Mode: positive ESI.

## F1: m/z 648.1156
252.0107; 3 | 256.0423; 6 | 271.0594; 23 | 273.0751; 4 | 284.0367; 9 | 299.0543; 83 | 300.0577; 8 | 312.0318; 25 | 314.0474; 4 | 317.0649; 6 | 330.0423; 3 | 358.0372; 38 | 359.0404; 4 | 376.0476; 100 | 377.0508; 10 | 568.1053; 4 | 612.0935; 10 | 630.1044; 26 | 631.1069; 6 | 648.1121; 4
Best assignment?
Mass differences fit H2O to 630.1044. Tentative formulas, best first: C21H31NO20P+ 0.48. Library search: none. It comes off at 5.5 min.

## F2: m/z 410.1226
271.1666; 5 | 356.0911; 6 [C22H14NO4+ (loss of 3 H2O)] | 359.0781; 10 | 374.1015; 100 [C22H16NO5+ (loss of 2 H2O)] | 375.1048; 16 | 392.1120; 13 [C22H18NO6+ (loss of H2O)]
What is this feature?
Ion C22H20NO7+, likely [M+H]+ of C22H19NO7; structure open. It comes off at 5.5 min.

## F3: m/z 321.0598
62.0596; 5 | 121.1011; 4 | 123.0439; 4 [C7H7O2+] | 145.1011; 3 | 163.1115; 8 | 175.0752; 5 [C11H11O2+] | 181.1222; 5 | 185.1323; 6 | 191.0702; 3 | 203.0699; 8 [C12H11O3+] | 204.0778; 9 | 205.0855; 6 [C12H13O3+] | 215.0702; 3 | 217.1219; 6 | 219.0649; 24 [C12H11O4+] | 220.0681; 4 | 221.0811; 4 | 229.0493; 8 [C13H9O4+ (loss of C2H4O4)] | 231.0649; 100 [C13H11O4+ (loss of C2H2O4)] | 232.0683; 8 | 233.0805; 10 [C13H13O4+ (loss of C2O4)] | 243.0650; 8 [C14H11O4+ (loss of CH2O4)] | 249.0753; 3 | 257.0443; 7 [C14H9O5+ (loss of CH2O2 + H2O)] | 259.0608; 3 | 261.0753; 8 | 267.1376; 5 | 275.0552; 7 [C14H11O6+ (loss of CH2O2)] | 277.0703; 44 [C14H13O6+ (loss of CO2)] | 278.0737; 4 | 279.0858; 6 | 285.1483; 7 | 303.0511; 30 | 303.1588; 8 | 303.2312; 4 | 321.0609; 48 [C15H13O8+ precursor]
Annotation?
[M+H]+ of C15H12O8; a weak lead is alternarian acid, COc1cc(O)c(C(=O)O)c(-c2c(C)cc(C(=O)O)oc2=O)c1 or something close to it. It comes off at 5.5 min.
Candidates for C15H12O8 [M+H]+, with the chance of each: alternarian acid, COc1cc(O)c(C(=O)O)c(-c2c(C)cc(C(=O)O)oc2=O)c1, p=0.10; Alternatain B, COc1cc(O)c(C(=O)O)c(-c2cc(=O)oc(C(=O)O)c2C)c1, p=0.05; none of these, p=0.85

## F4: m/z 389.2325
81.0698; 28 [C6H9+] | 95.0490; 31 [C6H7O+] | 95.0854; 19 [C7H11+] | 105.0698; 21 [C8H9+] | 107.0854; 23 [C8H11+] | 109.1011; 89 [C8H13+] | 119.0854; 27 [C9H11+] | 123.0439; 31 [C7H7O2+] | 133.1010; 27 [C10H13+] | 138.0547; 22 | 141.0545; 44 [C7H9O3+] | 144.0654; 21 | 145.1010; 27 [C11H13+] | 147.1166; 45 [C11H15+] | 152.0704; 25 | 159.1166; 19 [C12H15+] | 173.1319; 32 [C13H17+] | 180.0652; 25 | 187.1479; 21 [C14H19+] | 188.1557; 23 [C14H20+•] | 189.1635; 41 [C14H21+] | 199.1480; 42 [C15H19+] | 201.1639; 16 [C15H21+] | 203.1064; 17 [C13H15O2+] | 221.1168; 42 [C13H17O3+] | 247.1324; 19 [C15H19O3+] | 255.1378; 14 [C17H19O2+] | 273.1480; 29 [C17H21O3+] | 293.1897; 15 [C21H25O+ (loss of C2H8O4)] | 298.1794; 17 | 311.2001; 31 [C21H27O2+ (loss of C2H6O3)] | 329.2105; 100 [C21H29O3+ (loss of C2H4O2)] | 330.2140; 15 | 342.2060; 42 | 343.2094; 27 | 389.2297; 66 [C23H33O5+ precursor]
Identity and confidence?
Ion C23H33O5+, likely [M+H]+ of C23H32O5; structure open. Class: Prenol lipids. It comes off at 5.5 min.

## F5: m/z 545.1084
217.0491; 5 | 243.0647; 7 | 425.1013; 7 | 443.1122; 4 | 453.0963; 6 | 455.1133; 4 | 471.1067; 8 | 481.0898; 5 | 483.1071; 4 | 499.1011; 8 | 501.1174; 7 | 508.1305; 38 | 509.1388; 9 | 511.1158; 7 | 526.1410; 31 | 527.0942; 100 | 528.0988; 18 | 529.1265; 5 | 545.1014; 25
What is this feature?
Ion C29H21O11+, likely [M+H]+ of C29H20O11; structure open. It comes off at 6.0 min.

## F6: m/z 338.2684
62.0602; 66 [C2H8NO+] | 67.0543; 3 | 71.0855; 18 [C5H11+] | 81.0697; 6 [C6H9+] | 93.0698; 5 [C7H9+] | 95.0854; 6 [C7H11+] | 99.0803; 18 [C6H11O+] | 107.0854; 4 | 121.1010; 4 | 135.1166; 5 [C10H15+] | 151.1115; 5 [C10H15O+] | 161.1322; 5 [C12H17+] | 179.1427; 11 [C12H19O+] | 222.1848; 21 [C14H24NO+] | 240.1954; 28 [C14H26NO2+ (loss of C6H10O)] | 241.1972; 4 | 259.2053; 3 | 277.2155; 5 [C18H29O2+ (loss of C2H7NO)] | 320.2577; 100 [C20H34NO2+ (loss of H2O)] | 321.2641; 11 | 338.2691; 28 [C20H36NO3+ precursor]
Identity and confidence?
Probably NAE 18:3;O, C20H35NO3, as [M+H]+. It comes off at 5.9 min.

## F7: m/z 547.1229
203.0699; 5 [C12H11O3+] | 219.0648; 4 | 231.0648; 9 [C13H11O4+] | 243.0648; 44 [C14H11O4+] | 244.0681; 4 | 247.0598; 6 [C13H11O5+] | 257.0440; 7 [C14H9O5+] | 259.0596; 7 [C14H11O5+] | 271.0597; 18 [C15H11O5+] | 272.0673; 23 [C15H12O5+•] | 273.0750; 21 [C15H13O5+] | 455.1121; 7 [C27H19O7+ (loss of C2H4O4)] | 470.0985; 8 | 483.1078; 5 [C28H19O8+ (loss of CH2O2 + H2O)] | 485.1223; 100 [C28H21O8+ (loss of CH2O3)] | 486.1263; 17 | 501.1185; 5 [C28H21O9+ (loss of CH2O2)] | 510.1197; 3 | 511.1054; 4 | 528.1287; 4 | 529.1124; 34 [C29H21O10+ (loss of H2O)] | 530.1157; 5
Which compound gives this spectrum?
Ion C29H23O11+, likely [M+H]+ of C29H22O11; structure open. It comes off at 5.9 min.

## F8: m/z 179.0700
55.0181; 2 [C3H3O+] | 56.9650; 9 | 57.0337; 9 [C3H5O+] | 58.0653; 4 | 79.0540; 3 [C6H7+] | 81.0698; 4 [C6H9+ (loss of C4H2O3)] | 91.0541; 6 [C7H7+ (loss of C3H4O3)] | 93.0698; 3 [C7H9+ (loss of C3H2O3)] | 95.0490; 23 [C6H7O+ (loss of C4H4O2)] | 95.0854; 3 [C7H11+ (loss of C3O3)] | 97.9912; 4 | 105.0698; 17 [C8H9+ (loss of C2H2O3)] | 107.0489; 4 [C7H7O+ (loss of C3H4O2)] | 109.0646; 4 [C7H9O+ (loss of C3H2O2)] | 111.0441; 4 [C6H7O2+ (loss of C4H4O)] | 115.0541; 3 [C9H7+ (loss of CH2O2 + H2O)] | 116.0017; 4 | 119.0490; 16 [C8H7O+ (loss of C2H4O2)] | 119.0855; 4 | 120.0443; 46 | 121.0645; 3 [C8H9O+ (loss of C2H2O2)] | 123.0438; 3 [C7H7O2+ (loss of C3H4O)] | 123.0801; 2 [C8H11O+ (loss of C2O2)] | 133.0646; 26 [C9H9O+ (loss of CH2O2)] | 133.1011; 4 | 135.0439; 5 [C8H7O2+ (loss of C2H4O)] | 137.0595; 14 [C8H9O2+ (loss of C2H2O)] | 138.0545; 11 | 138.0908; 2 | 147.0438; 2 [C9H7O2+ (loss of CH4O)] | 151.0751; 9 [C9H11O2+ (loss of CO)] | 160.0750; 2 | 161.0594; 39 [C10H9O2+ (loss of H2O)] | 161.1322; 3 | 162.0545; 3 | 179.0701; 100 [C10H11O3+ precursor]
Best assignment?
Ion C10H11O3+, likely [M+H]+ of C10H10O3; structure open. It comes off at 5.6 min.

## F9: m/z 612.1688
189.0906; 4 | 191.0700; 57 [C11H11O3+] | 192.0732; 3 | 215.0697; 3 | 217.0515; 3 | 217.0855; 14 [C13H13O3+] | 219.0648; 13 [C12H11O4+] | 233.0805; 4 | 243.0648; 26 [C14H11O4+] | 245.0441; 10 [C13H9O5+] | 246.0515; 5 | 259.0603; 5 [C14H11O5+] | 261.0753; 43 [C14H13O5+] | 262.0784; 3 | 263.0547; 5 [C13H11O6+] | 271.0596; 3 | 273.0754; 100 [C15H13O5+] | 274.0786; 9 | 287.0548; 9 [C15H11O6+] | 305.0656; 22 [C15H13O7+] | 533.1445; 4 [C29H25O10+ (loss of CH5NO3)] | 559.1223; 3 | 577.1328; 41 [C30H25O12+ (loss of H2O + NH3)] | 578.1362; 7
Annotation?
Ion formula probably C30H30NO13+. Another ion of the same compound would help confirm this. It comes off at 5.7 min.

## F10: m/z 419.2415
81.0698; 14 [C6H9+] | 95.0490; 30 [C6H7O+] | 107.0854; 19 [C8H11+] | 109.1011; 30 [C8H13+] | 119.0852; 10 [C9H11+] | 123.0439; 36 [C7H7O2+] | 133.1010; 10 [C10H13+] | 145.1010; 38 [C11H13+] | 147.1167; 13 [C11H15+] | 155.0699; 18 [C8H11O3+] | 157.1010; 17 [C12H13+] | 159.1166; 15 [C12H15+] | 171.1168; 9 [C13H15+] | 183.1165; 10 [C14H15+] | 185.1323; 27 [C14H17+] | 187.1479; 33 [C14H19+] | 197.1323; 13 [C15H17+] | 199.1116; 11 [C14H15O+] | 199.1480; 12 [C15H19+] | 203.1066; 10 [C13H15O2+] | 207.1167; 11 [C16H15+] | 211.1115; 10 [C15H15O+] | 213.1271; 11 [C15H17O+] | 225.1272; 27 [C16H17O+] | 235.1326; 10 [C14H19O3+] | 253.1221; 17 | 281.1896; 25 [C20H25O+] | 285.1482; 42 [C18H21O3+] | 291.1744; 16 [C21H23O+] | 299.1995; 11 [C20H27O2+] | 309.1842; 27 [C21H25O2+] | 341.2104; 100 [C22H29O3+ (loss of C2H6O3)] | 342.2138; 16 | 359.2209; 37 [C22H31O4+ (loss of C2H4O2)] | 363.1123; 10 | 401.1903; 18
Identity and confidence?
Ion formula probably C24H35O6+. It comes off at 5.4 min.

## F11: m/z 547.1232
219.0649; 5 [C12H11O4+] | 231.0648; 7 [C13H11O4+] | 243.0648; 31 [C14H11O4+] | 247.0599; 6 [C13H11O5+] | 257.0443; 4 | 259.0597; 3 | 271.0596; 12 [C15H11O5+] | 272.0674; 28 [C15H12O5+•] | 273.0752; 39 [C15H13O5+] | 274.0786; 3 | 275.0554; 3 | 442.1042; 3 | 455.1139; 8 | 470.0989; 8 | 483.1115; 6 | 485.1223; 100 [C28H21O8+ (loss of CH2O3)] | 486.1272; 15 | 487.1013; 3 | 501.1194; 9 | 511.1021; 5 [C29H19O9+ (loss of 2 H2O)] | 529.1133; 33 [C29H21O10+ (loss of H2O)] | 530.1157; 6
Best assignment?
Ion C29H23O11+, likely [M+H]+ of C29H22O11; structure open. It comes off at 5.3 min.

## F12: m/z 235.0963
67.0542; 4 [C5H7+] | 81.0333; 4 [C5H5O+] | 81.0697; 26 [C6H9+] | 93.0697; 10 [C7H9+] | 95.0490; 58 [C6H7O+] | 123.0438; 53 [C7H7O2+] | 125.0595; 15 [C7H9O2+] | 127.0751; 6 [C7H11O2+] | 129.0696; 6 [C10H9+] | 131.0854; 4 [C10H11+] | 133.1010; 5 [C10H13+] | 141.0543; 6 [C7H9O3+ (loss of C6H6O)] | 143.0853; 15 [C11H11+ (loss of C2H4O4)] | 155.0699; 64 [C8H11O3+ (loss of C5H4O)] | 157.1008; 35 [C12H13+ (loss of CH2O4)] | 159.0801; 19 [C11H11O+ (loss of C2H4O3)] | 161.0596; 7 [C10H9O2+ (loss of C3H6O2)] | 161.0958; 29 [C11H13O+ (loss of C2H2O3)] | 173.0805; 4 | 174.0671; 8 | 175.0753; 25 [C11H11O2+ (loss of C2H4O2)] | 175.1114; 92 | 176.1147; 6 | 179.0702; 6 [C10H11O3+ (loss of C3H4O)] | 185.0598; 11 [C12H9O2+ (loss of CH6O2)] | 185.0957; 48 | 187.1112; 4 | 189.0907; 30 [C12H13O2+ (loss of CH2O2)] | 189.1268; 5 | 191.0699; 42 [C11H11O3+ (loss of C2H4O)] | 203.1062; 100 | 204.1094; 7 | 217.0855; 78 [C13H13O3+ (loss of H2O)] | 217.1200; 20 | 218.0891; 5 | 235.0961; 98 [C13H15O4+ precursor]
Annotation?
Composition C13H15O4+; not identified further. It comes off at 5.6 min.

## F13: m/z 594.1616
114.0548; 22 | 157.0970; 12 | 191.0699; 8 [C11H11O3+] | 194.1173; 27 [C11H16NO2+] | 203.0337; 7 [C11H7O4+] | 219.0648; 19 [C12H11O4+] | 243.0648; 22 [C14H11O4+] | 244.0707; 7 | 245.0443; 21 [C13H9O5+] | 247.0608; 8 | 271.0593; 14 [C15H11O5+] | 272.0671; 21 [C15H12O5+•] | 273.0752; 100 [C15H13O5+] | 274.0780; 16 | 275.0362; 64 | 276.0399; 23 | 287.0009; 7 | 289.0703; 8 [C15H13O6+] | 303.0313; 29 | 304.0353; 13 | 305.0111; 7 | 313.0699; 8 [C17H13O6+] | 315.0489; 8 [C16H11O7+] | 323.0544; 15 [C18H11O6+] | 453.3061; 18 | 481.3007; 18 | 485.1232; 11 [C28H21O8+] | 495.1072; 7 [C29H19O8+ (loss of CH9NO4)] | 513.1172; 16 [C29H21O9+ (loss of CH7NO3)] | 515.1389; 8 | 523.1019; 9 [C30H19O9+ (loss of H9NO3)] | 541.1122; 44 [C30H21O10+ (loss of 2 H2O + NH3)] | 542.1152; 7 | 543.0905; 7 | 559.1221; 92 [C30H23O11+ (loss of H2O + NH3)] | 560.1252; 15
Identity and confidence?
Ion formula probably C30H28NO12+. It comes off at 5.5 min.

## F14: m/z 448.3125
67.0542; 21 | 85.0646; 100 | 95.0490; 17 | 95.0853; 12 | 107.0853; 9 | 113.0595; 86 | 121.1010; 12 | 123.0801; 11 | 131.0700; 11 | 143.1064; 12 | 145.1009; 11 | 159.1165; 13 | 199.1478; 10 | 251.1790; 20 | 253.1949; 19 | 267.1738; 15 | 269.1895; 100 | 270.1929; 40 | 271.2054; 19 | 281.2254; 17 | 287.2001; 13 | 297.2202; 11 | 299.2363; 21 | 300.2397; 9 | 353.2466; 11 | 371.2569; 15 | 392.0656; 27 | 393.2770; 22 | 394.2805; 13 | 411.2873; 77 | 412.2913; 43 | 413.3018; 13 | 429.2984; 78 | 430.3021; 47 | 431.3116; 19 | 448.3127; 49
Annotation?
Ion formula probably C27H43O5+. What was isolated is the M+1 isotope of that ion. It comes off at 5.8 min.

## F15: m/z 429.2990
81.0698; 7 [C6H9+] | 85.0647; 24 [C5H9O+] | 95.0491; 8 [C6H7O+] | 95.0854; 10 [C7H11+] | 105.0697; 7 [C8H9+] | 109.1011; 7 [C8H13+] | 113.0595; 23 [C6H9O2+] | 119.0854; 7 [C9H11+] | 121.0647; 9 [C8H9O+] | 121.1009; 6 [C9H13+] | 123.0803; 7 [C8H11O+] | 145.1010; 8 [C11H13+] | 161.1322; 19 [C12H17+] | 165.0907; 8 [C10H13O2+] | 170.1174; 7 | 173.1322; 6 [C13H17+] | 179.0313; 9 | 179.1064; 7 [C11H15O2+] | 182.1173; 7 | 213.1633; 8 [C16H21+] | 214.1070; 28 | 231.1741; 18 [C16H23O+] | 251.1791; 16 [C19H23+] | 267.1739; 11 [C19H23O+] | 269.1896; 57 [C19H25O+] | 271.2053; 12 [C19H27O+] | 273.1822; 26 | 299.2357; 7 [C21H31O+] | 315.2314; 10 [C21H31O2+] | 353.2466; 14 [C24H33O2+ (loss of C3H8O2)] | 393.2783; 22 [C27H37O2+ (loss of 2 H2O)] | 394.2768; 9 | 410.2766; 8 | 411.2885; 100 [C27H39O3+ (loss of H2O)] | 412.2871; 36 | 429.2989; 59 [C27H41O4+ precursor]
Best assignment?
Ion C27H41O4+, likely [M+H]+ of C27H40O4; structure open. Class: Steroids and steroid derivatives. It comes off at 5.8 min.

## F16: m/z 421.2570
69.0699; 10 [C5H9+] | 81.0698; 18 [C6H9+] | 95.0490; 23 [C6H7O+] | 95.0854; 17 [C7H11+] | 107.0854; 16 [C8H11+] | 109.1010; 26 [C8H13+] | 119.0854; 24 [C9H11+] | 121.1009; 13 [C9H13+] | 123.0438; 82 [C7H7O2+] | 133.1010; 17 [C10H13+] | 139.0387; 11 [C7H7O3+] | 145.1009; 10 [C11H13+] | 147.1166; 14 [C11H15+] | 153.0544; 24 [C8H9O3+] | 155.0700; 16 [C8H11O3+] | 187.1477; 10 [C14H19+] | 189.1635; 20 [C14H21+] | 201.0908; 25 [C13H13O2+] | 207.1741; 12 [C14H23O+] | 227.1064; 15 [C15H15O2+] | 249.1845; 24 [C16H25O2+] | 255.1377; 11 | 293.1895; 11 [C21H25O+] | 301.2153; 14 [C20H29O2+] | 308.0913; 21 | 309.0944; 53 | 311.1999; 24 [C21H27O2+] | 329.2104; 22 [C21H29O3+ (loss of C3H8O3)] | 343.2259; 14 [C22H31O3+ (loss of C2H6O3)] | 371.2206; 100 [C23H31O4+ (loss of CH6O2)] | 372.2237; 15 | 377.2312; 24 [C22H33O5+ (loss of C2H4O)] | 403.1362; 88 | 403.2467; 36 [C24H35O5+ (loss of H2O)] | 404.1116; 9 | 421.2595; 26 [C24H37O6+ precursor]
What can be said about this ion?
Ion formula probably C24H37O6+. It comes off at 5.6 min.

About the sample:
Organism: Alternaria
MS platform: Q Exactive
Material: fungal culture extract
Extract: ethyl acetate
Time: 3 weeks
Method: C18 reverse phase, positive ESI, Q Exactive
Title: Chemical and Genetic Fungal Diversity
Accession: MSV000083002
